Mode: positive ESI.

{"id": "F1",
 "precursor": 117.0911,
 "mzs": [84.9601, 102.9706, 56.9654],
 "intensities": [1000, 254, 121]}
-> Best ion formula, uncertain: C6H13O2+. Much of the strong signal is not assigned to this ion. It comes off at 1076 s.

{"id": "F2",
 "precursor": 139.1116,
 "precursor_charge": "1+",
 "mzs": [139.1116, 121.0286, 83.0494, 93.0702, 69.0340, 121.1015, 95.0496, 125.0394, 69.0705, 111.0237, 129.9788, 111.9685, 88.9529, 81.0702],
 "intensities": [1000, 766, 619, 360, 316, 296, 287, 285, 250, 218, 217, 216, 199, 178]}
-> Ion formula C9H15O+; adduct and structure open. It comes off at 1079 s.
Assigned peaks: 69.0340: C4H5O+ loss of C5H10; 69.0705: C5H9+ loss of C4H6O; 81.0702: C6H9+ loss of C3H6O; 83.0494: C5H7O+ loss of C4H8; 93.0702: C7H9+ loss of C2H6O; 95.0496: C6H7O+ loss of C3H8; 121.1015: C9H13+ loss of H2O; 139.1116: precursor

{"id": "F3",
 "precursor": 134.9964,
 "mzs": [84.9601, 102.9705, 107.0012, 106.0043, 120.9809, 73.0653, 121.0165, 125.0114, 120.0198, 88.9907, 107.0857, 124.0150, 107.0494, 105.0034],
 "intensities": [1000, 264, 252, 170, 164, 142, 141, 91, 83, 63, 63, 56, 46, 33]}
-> Likely metal adduct ion. It comes off at 1077 s.

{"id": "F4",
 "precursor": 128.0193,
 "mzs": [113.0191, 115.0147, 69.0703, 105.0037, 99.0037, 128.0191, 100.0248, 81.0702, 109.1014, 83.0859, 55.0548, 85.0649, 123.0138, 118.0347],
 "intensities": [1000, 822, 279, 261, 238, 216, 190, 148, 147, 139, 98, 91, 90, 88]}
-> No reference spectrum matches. Formula: undetermined. Mass differences fit CO to 100.0248. It comes off at 1079 s.

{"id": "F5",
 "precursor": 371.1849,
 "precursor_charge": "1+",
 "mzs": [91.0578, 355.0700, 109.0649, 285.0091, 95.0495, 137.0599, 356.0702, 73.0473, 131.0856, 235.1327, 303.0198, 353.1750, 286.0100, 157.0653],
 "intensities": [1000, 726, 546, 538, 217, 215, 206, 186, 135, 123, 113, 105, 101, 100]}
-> Likely metal adduct ion. It comes off at 1077 s.

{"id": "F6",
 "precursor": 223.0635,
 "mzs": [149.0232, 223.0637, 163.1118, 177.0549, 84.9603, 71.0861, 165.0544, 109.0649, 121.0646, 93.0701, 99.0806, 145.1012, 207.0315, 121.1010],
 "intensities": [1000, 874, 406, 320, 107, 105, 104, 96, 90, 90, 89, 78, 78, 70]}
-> Likely calcium adduct ion: CaC10H15O3+. A better scan would help confirm this. It comes off at 1077 s.

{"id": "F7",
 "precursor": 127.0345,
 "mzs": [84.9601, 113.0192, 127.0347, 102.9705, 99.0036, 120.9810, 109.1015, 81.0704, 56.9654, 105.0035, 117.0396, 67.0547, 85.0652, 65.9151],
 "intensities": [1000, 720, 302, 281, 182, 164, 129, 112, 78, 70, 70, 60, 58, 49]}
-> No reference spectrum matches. Formula: undetermined. Mass differences fit C2H4 to 99.0036. By mass alone: 67.0547 C5H7+. It comes off at 1078 s.

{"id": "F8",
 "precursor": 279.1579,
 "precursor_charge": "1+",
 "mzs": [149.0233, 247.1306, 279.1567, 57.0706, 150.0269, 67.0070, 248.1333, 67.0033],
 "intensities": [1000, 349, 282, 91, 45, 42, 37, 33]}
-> Best ion formula, uncertain: C14H24NaO4+. It comes off at 1077 s.

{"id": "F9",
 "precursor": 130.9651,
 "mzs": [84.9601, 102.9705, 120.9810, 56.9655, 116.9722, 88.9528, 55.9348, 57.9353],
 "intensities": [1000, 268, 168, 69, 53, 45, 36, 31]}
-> Likely inorganic or metal-containing ion. It comes off at 1079 s.

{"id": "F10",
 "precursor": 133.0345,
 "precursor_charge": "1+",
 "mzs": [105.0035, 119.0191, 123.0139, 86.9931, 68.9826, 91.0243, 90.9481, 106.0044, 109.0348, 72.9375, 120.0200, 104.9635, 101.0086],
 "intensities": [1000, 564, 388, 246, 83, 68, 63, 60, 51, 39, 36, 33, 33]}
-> Likely magnesium adduct ion: MgC3H9O4+. It comes off at 1079 s.

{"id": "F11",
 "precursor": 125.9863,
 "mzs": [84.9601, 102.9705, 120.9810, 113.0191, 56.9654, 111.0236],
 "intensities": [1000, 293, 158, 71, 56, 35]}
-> Likely calcium adduct ion: CaC3H4NO2+. It comes off at 1078 s.

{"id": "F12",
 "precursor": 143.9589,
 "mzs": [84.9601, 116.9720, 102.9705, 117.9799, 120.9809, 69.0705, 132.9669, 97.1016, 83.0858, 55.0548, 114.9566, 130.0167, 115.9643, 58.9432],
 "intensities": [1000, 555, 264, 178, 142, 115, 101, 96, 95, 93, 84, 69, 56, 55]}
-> Likely inorganic or metal-containing ion. It comes off at 1077 s.

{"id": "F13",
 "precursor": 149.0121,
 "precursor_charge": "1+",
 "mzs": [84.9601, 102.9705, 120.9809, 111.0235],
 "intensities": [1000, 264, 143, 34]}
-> Likely calcium adduct ion: CaC3H9O4+. It comes off at 1078 s.

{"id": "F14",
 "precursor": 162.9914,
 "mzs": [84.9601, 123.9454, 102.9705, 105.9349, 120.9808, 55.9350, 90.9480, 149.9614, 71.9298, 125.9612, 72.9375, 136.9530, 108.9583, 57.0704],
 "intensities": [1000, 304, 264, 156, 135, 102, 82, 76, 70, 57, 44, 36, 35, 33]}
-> Likely inorganic or metal-containing ion. It comes off at 1077 s.

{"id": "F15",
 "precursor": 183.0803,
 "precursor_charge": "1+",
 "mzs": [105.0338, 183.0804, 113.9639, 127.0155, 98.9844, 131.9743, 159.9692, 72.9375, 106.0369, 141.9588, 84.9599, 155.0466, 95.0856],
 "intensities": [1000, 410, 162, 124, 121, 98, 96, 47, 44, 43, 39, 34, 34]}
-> [M+H]+ of C13H10O, probably Benzophenone, O=C(c1ccccc1)c1ccccc1. A better scan would help confirm this. It comes off at 1076 s.
Possible structures for C13H10O [M+H]+ (probability): Benzophenone, O=C(c1ccccc1)c1ccccc1: 0.89; something else: 0.11
Assigned peaks: 105.0338: C7H5O+ benzoyl; 183.0804: precursor

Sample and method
Organism: Pavona decussata
MS platform: ThermoTM Q-ExactiveTM mass spectrometer
Preparation in this study: Coral metabolite extracts analysed by UPLC coupled to quadrupole-Orbitrap mass spectrometry (Q Exactive).
Material: coral
Dataset: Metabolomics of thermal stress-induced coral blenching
